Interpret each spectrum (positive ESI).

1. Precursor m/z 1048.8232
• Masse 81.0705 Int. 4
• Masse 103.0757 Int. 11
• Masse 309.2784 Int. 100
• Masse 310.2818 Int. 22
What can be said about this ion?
Ion C58H114NO14+, likely [M+NH4]+ of C58H110O14; structure open. Confidence 0.88. Retention 629 s.
Peak formulas, by exact mass: m/z 81.0705 C6H9+; m/z 103.0757 C5H11O2+; m/z 309.2784 C20H37O2+
Possible structures for C58H110O14 [M+NH4]+ (probability): CCCCCCCCC=CCCCCCCCC(=O)OCCOCCOCCOCCOCCOCCOCCOCCOCCOCCOCCOC(=O)CCCCCCCC=CCCCCCCCC (in silico): 0.20; something else: 0.80

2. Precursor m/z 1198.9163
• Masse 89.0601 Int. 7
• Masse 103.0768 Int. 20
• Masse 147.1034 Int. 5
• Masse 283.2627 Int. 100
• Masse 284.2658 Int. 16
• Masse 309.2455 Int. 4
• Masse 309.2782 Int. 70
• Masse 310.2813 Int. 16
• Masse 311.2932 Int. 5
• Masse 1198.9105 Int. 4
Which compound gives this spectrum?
Fragments with one fitting formula: 103.0768 C5H11O2+, 89.0601 C4H9O2+. No formula scored well. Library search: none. Retention 609 s.

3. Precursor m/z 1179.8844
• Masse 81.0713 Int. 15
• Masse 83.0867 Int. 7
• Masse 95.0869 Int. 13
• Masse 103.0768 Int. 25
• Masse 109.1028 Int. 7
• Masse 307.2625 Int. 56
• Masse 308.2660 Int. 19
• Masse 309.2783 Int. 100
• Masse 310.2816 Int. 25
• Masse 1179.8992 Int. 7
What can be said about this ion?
Fragments with one fitting formula: 109.1028 C8H13+, 103.0768 C5H11O2+, 95.0869 C7H11+, 83.0867 C6H11+, 81.0713 C6H9+. No formula scored well. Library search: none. Retention 529 s.

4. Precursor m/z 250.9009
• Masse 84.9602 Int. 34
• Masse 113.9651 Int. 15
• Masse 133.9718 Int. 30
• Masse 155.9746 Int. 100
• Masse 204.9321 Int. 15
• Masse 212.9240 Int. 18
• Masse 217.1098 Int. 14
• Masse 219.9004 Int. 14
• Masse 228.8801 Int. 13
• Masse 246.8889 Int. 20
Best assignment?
Likely inorganic or metal-containing ion. Confidence 0.80. Retention 662 s.

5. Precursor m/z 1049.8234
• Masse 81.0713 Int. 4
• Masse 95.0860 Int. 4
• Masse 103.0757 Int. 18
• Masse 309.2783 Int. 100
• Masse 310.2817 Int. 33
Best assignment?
Ion C58H114NO14+, likely [M+NH4]+ of C58H110O14; structure open. The selected precursor is its M+1 isotope peak. Confidence 0.76. Retention 646 s.

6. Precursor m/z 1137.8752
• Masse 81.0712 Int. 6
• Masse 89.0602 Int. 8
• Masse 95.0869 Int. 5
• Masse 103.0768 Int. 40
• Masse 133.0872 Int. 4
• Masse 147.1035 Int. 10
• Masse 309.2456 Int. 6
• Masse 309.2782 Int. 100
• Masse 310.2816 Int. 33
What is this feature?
Fragments with one fitting formula: 103.0768 C5H11O2+, 89.0602 C4H9O2+, 81.0712 C6H9+. No formula scored well. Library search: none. Retention 639 s.

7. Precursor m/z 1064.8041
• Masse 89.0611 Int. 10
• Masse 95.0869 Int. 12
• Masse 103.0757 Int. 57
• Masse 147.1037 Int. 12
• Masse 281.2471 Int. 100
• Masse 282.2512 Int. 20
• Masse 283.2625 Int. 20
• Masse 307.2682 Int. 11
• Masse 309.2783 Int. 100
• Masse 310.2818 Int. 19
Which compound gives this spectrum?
Fragments with one fitting formula: 95.0869 C7H11+, 89.0611 C4H9O2+. No formula scored well. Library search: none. Retention 546 s.

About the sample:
Sample origin: Homo sapiens
Instrument: Q Exactive
Preparation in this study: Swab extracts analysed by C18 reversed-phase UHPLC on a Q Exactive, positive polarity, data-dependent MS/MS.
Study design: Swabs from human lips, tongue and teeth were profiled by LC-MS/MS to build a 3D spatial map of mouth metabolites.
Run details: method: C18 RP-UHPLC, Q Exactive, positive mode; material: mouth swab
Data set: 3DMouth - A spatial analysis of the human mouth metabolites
